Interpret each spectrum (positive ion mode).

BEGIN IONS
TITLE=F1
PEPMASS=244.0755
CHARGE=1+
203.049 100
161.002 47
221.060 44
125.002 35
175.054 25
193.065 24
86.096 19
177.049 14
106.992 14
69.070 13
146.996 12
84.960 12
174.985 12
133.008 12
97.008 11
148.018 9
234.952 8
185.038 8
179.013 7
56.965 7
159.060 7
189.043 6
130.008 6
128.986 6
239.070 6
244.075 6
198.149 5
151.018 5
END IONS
By mass alone: 86.096 C5H12N+, 69.070 C5H9+. Commonly read as 86.096 (leucine or isoleucine immonium), though other structures fit. tR 95 s.

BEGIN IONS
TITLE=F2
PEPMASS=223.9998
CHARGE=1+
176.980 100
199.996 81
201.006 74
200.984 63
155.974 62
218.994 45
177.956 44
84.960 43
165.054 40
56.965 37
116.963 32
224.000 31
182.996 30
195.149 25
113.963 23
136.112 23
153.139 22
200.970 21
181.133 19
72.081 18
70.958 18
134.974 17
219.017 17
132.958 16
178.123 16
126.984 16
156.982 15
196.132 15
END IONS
Reads as inorganic or metal-containing ion. tR 89 s.

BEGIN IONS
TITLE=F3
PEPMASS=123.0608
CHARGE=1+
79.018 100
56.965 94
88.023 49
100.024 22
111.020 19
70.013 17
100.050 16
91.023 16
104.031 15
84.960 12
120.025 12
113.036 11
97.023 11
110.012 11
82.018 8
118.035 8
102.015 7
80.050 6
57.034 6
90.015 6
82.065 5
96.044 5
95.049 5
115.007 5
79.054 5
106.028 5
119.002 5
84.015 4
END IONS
Mass differences fit H2O + NH3 to 88.023. tR 30 s.

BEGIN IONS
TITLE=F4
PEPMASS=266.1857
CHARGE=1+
195.113 100 C10H15N2O2+
72.081 98 C4H10N+
193.017 64
211.028 48
266.186 34 C14H24N3O2+ precursor
257.033 22
239.022 20
113.964 16
120.081 12 C8H10N+
84.960 11
103.039 11
136.073 8
131.974 6
122.071 6 C6H8N3+
101.060 6 C5H9O2+
196.116 5
249.001 5
84.081 5 C5H10N+
56.965 4
221.012 4
166.086 4
87.044 4
86.096 3
248.900 3
177.102 3
121.064 3
174.985 3
103.075 3
END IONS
Ion formula probably C14H24N3O2+. This ion alone may not settle the call. tR 55 s.

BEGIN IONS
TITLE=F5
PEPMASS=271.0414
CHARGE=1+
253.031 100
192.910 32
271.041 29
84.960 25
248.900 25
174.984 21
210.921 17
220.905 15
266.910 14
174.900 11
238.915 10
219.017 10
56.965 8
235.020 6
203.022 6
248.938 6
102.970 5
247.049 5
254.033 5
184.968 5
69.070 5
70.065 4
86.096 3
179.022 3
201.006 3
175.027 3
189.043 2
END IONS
C9H12NaO8+; most likely C9H12O8 as [M+Na]+. No structure assigned. tR 88 s.

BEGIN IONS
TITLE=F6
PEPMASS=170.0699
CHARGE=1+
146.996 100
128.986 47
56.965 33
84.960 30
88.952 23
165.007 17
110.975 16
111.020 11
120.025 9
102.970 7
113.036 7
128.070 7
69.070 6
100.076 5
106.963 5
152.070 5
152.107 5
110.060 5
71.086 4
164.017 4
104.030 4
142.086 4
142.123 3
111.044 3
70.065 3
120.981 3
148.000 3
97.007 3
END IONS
By mass alone: 100.076 C5H10NO+. tR 95 s.

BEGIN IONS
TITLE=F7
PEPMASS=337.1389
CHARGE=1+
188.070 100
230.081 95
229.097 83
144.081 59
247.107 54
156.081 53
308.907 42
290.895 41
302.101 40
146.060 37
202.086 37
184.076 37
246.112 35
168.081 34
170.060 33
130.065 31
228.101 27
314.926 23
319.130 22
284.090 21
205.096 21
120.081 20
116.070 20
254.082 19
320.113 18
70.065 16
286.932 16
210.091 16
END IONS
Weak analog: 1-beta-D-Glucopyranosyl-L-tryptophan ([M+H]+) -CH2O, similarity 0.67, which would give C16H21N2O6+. Candidate ion formulas, none certain: C16H21N2O6+ 0.85. The first would be C16H20N2O6 as [M+H]+. Under C16H21N2O6+: peaks explained: 320.113 C16H18NO6+, 302.101 C16H16NO5+, 254.082 C15H12NO3+, 247.107 C13H15N2O3+, 246.112 C14H16NO3+, 230.081 C13H12NO3+, 229.097 C13H13N2O2+, 228.101 C14H14NO2+, 210.091 C14H12NO+, 205.096 C11H13N2O2+, 202.086 C12H12NO2+, 188.070 C11H10NO2+, 184.076 C12H10NO+, 170.060 C11H8NO+, 168.081 C12H10N+, 156.081 C11H10N+, 146.060 C9H8NO+, 144.081 C10H10N+, 130.065 C9H8N+, 120.081 C8H10N+, 116.070 C5H10NO2+, 70.065 C4H8N+. Mass differences fit NH3 to 320.113, H2O + NH3 to 302.101, C5H8O4 to 205.096. tR 57 s.

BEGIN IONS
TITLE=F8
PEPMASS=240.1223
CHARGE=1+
89.060 100 C4H9O2+
133.086 38
84.960 27
240.122 18 C12H18NO4+ precursor
234.961 13
87.044 10 C4H7O2+
203.934 10
216.950 9
217.028 9
134.097 8
195.123 8
216.979 7
90.063 7
212.938 7
226.937 7
217.932 6
194.943 6
102.970 6
84.081 5 C5H10N+
217.960 5
107.049 5 C7H7O+
222.111 5 C12H16NO3+
197.128 5
180.066 4 C9H10NO3+
163.097 4
184.970 4
199.018 4
194.081 4
END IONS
Ion formula probably C12H18NO4+. This scan alone may not settle the call. tR 73 s.

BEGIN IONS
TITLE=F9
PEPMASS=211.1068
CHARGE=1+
122.096 100 C8H12N+
72.081 95 C4H10N+
150.091 55 C9H12NO+
152.034 41 C7H6NO3+
201.006 41
211.108 38 C10H15N2O3+ precursor
84.959 37
56.965 31
120.080 28 C8H10N+
167.117 27 C9H15N2O+
164.106 27
139.123 25 C8H15N2+
194.080 22
189.042 21
122.023 20 C6H4NO2+
86.096 20 C5H12N+
70.065 19 C4H8N+
182.995 16
186.964 15
161.957 14
165.006 13
207.054 12
148.075 12 C9H10NO+
108.044 12 C6H6NO+
175.954 11
192.101 10
189.030 9
175.086 9 C10H11N2O+
END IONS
C10H15N2O3+; most likely C10H14N2O3 as [M+H]+. No structure assigned. tR 87 s.

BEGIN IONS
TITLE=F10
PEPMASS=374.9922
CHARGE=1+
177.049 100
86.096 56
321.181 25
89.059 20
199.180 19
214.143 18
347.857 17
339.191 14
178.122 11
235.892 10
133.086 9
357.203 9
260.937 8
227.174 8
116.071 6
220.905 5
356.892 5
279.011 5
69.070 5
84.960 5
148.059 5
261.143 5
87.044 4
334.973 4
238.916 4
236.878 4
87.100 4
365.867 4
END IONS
Candidate ion formulas, none certain: C12H15BrF2KN2O2+ 0.50. By mass alone: 116.071 C5H10NO2+, 89.059 C4H9O2+, 86.096 C5H12N+. Commonly read as 89.059 (polyethylene glycol unit), 86.096 (leucine or isoleucine immonium), though other structures fit. tR 90 s.

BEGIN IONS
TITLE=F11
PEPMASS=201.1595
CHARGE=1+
184.133 100 C10H18NO2+
145.133 86 C7H17N2O+
86.096 72 C5H12N+
128.107 64 C7H14NO+
84.960 38
201.159 35 C10H21N2O2+ precursor
142.123 25 C8H16NO+
131.974 23
159.149 22 C8H19N2O+
161.958 21
177.980 17
56.965 16
84.081 15 C5H10N+
182.118 14
114.066 12
72.081 12 C4H10N+
126.091 12 C7H12NO+
95.049 11 C6H7O+
173.012 11
113.964 11
191.022 10
170.963 10
102.970 10
127.039 9
114.091 9 C6H12NO+
70.065 9 C4H8N+
176.980 9
155.975 9
END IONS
C10H21N2O2+; most likely C10H20N2O2 as [M+H]+. No structure assigned. Likely class: Carboxylic acids and derivatives. tR 61 s.
Candidates for C10H20N2O2 [M+H]+, with the chance of each: CCC(=O)NCCCCCNC(C)=O (in silico), p=0.11; not listed, p=0.89

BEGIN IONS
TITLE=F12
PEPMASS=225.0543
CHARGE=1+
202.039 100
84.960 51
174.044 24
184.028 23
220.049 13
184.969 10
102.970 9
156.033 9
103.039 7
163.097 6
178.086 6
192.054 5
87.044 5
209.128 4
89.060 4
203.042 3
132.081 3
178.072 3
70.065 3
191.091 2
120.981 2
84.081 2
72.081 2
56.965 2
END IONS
Reads as calcium adduct ion (CaC8H13N2O3+). tR 27 s.

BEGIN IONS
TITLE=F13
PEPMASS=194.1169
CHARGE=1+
194.117 100 C11H16NO2+ precursor
135.044 46 C8H7O2+
98.060 33 C5H8NO+
189.043 32
146.996 26
89.060 24
152.070 21 C8H10NO2+
56.965 17
128.986 14
58.065 12 C3H8N+
113.036 9
133.086 7
70.065 7 C4H8N+
171.033 6
126.055 5 C6H8NO2+
84.960 5
86.096 5 C5H12N+
98.096 5 C6H12N+
110.975 5
69.070 5 C5H9+
104.030 4
176.107 4 C11H14NO+
165.007 4
148.112 4 C10H14N+
136.112 3 C9H14N+
184.969 3
150.128 3 C10H16N+
149.012 3
END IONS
C11H16NO2+; most likely C11H15NO2 as [M+H]+. No structure assigned. tR 94 s.

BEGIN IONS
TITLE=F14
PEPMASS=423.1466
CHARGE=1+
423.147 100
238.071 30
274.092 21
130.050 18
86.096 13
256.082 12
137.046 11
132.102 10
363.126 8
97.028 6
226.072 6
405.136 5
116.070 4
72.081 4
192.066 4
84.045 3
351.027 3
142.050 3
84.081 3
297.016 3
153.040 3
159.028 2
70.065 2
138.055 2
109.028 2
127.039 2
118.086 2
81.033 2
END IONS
Mass differences fit H2O to 405.136, C2H4O2 to 363.126. By mass alone: 142.050 C6H8NO3+, 138.055 C7H8NO2+, 137.046 C5H5N4O+, 132.102 C6H14NO2+, 130.050 C5H8NO3+, 118.086 C5H12NO2+, 116.070 C5H10NO2+, 109.028 C6H5O2+, 97.028 C5H5O2+, 86.096 C5H12N+, 84.081 C5H10N+, 84.045 C4H6NO+, 81.033 C5H5O+, 72.081 C4H10N+, 70.065 C4H8N+. Commonly read as 86.096 (leucine or isoleucine immonium), though other structures fit. tR 21 s.

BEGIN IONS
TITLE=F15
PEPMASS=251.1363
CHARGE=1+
72.081 100 C4H10N+
251.136 79 C11H20N2NaO3+ precursor
232.118 52
198.112 34 C10H16NO3+
216.123 32
215.139 19 C10H19N2O3+
214.107 15
233.121 14
233.149 13
84.081 12 C5H10N+
196.097 12 C10H14NO3+
192.063 10 C8H11NNaO3+
70.065 8 C4H8N+
234.133 8
186.112 4 C9H16NO3+
87.044 4 C4H7O2+
206.090 4
130.086 4 C6H12NO2+
89.107 4 C4H13N2+
100.076 4
178.086 4
92.047 4
101.060 4
234.097 4
111.044 4
128.071 3
150.091 3
154.086 3
END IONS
Ion formula probably C11H20N2NaO3+. tR 18 s.

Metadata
Species: Homo sapiens
Acquired on: Q Exactive
Study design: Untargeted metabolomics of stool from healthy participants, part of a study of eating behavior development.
Method: C18 RP-UHPLC, Q Exactive, positive mode
Extract: ethanol-water (9:1)
Material: stool
Clinical group: healthy
Project: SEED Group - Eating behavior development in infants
